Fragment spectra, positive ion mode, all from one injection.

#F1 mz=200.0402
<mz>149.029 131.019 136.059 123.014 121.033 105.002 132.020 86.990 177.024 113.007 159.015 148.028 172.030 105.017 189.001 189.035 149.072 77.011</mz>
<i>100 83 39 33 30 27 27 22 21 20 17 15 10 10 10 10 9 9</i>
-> Small ions: 105.017 C3H5O4+. Elutes at 26 s.

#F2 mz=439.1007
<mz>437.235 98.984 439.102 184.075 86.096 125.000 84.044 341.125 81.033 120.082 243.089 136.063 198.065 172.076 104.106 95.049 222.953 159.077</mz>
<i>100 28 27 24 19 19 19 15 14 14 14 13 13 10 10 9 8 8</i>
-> Precursor loses H3PO4 to 341.125. Small ions: 104.106 C5H14NO+, 86.096 C5H12N+, 84.044 C4H6NO+. Often a marker: 84.044 (glutamate or glutamine fragment); isomers are possible. Elutes at 136 s.

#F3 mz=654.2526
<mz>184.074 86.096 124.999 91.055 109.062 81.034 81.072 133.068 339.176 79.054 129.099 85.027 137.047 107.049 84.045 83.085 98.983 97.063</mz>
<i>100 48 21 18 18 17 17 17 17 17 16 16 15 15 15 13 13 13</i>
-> Small ions: 91.055 C7H7+, 86.096 C5H12N+, 84.045 C4H6NO+, 83.085 C6H11+, 81.034 C5H5O+, 79.054 C6H7+. Often a marker: 91.055 (benzyl or tropylium); isomers are possible. Elutes at 143 s.

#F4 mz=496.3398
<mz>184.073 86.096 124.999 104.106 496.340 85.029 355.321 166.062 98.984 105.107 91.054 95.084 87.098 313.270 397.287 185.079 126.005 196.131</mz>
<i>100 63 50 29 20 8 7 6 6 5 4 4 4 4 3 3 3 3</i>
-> Composition C24H51NO7P+; not identified further. This scan alone may not settle the call. Estimated probability 0.97. Elutes at 210 s.
Fragment ions: 85.029 C4H5O2+ | 86.096 C5H12N+ | 91.054 C7H7+ | 95.084 C7H11+ | 98.984 H4O4P+ | 104.106 C5H14NO+ | 166.062 C5H13NO3P+ | 355.321 C22H43O3+ (C2H8NO4P lost) | 496.340 precursor

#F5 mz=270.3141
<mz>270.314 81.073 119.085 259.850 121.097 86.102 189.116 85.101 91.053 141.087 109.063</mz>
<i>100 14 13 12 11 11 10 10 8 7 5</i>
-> Best ion formula, uncertain: C18H40N+. This scan alone may not settle the call. Elutes at 245 s.

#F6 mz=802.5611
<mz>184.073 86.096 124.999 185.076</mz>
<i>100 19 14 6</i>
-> Best ion formula, uncertain: C43H81NO10P+. Elutes at 291 s.
Fragment ions: 86.096 C5H12N+

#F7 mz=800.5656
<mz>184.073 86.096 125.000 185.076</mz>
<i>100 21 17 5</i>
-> A weak lead: PC 36:4;O, C44H80NO9P, [M+H]+. The selected precursor is its M+2 isotope peak. Estimated probability 0.54. Elutes at 296 s.

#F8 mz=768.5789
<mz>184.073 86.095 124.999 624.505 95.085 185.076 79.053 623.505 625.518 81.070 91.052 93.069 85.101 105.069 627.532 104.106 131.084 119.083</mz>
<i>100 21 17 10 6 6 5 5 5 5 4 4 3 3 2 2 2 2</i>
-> Best ion formula, uncertain: C44H81NO7P+. The selected precursor is its M+2 isotope peak. Estimated probability 0.65. Elutes at 360 s.

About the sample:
Species: Mus musculus
Mass spectrometer: maXis
Material: heart tissue
Health: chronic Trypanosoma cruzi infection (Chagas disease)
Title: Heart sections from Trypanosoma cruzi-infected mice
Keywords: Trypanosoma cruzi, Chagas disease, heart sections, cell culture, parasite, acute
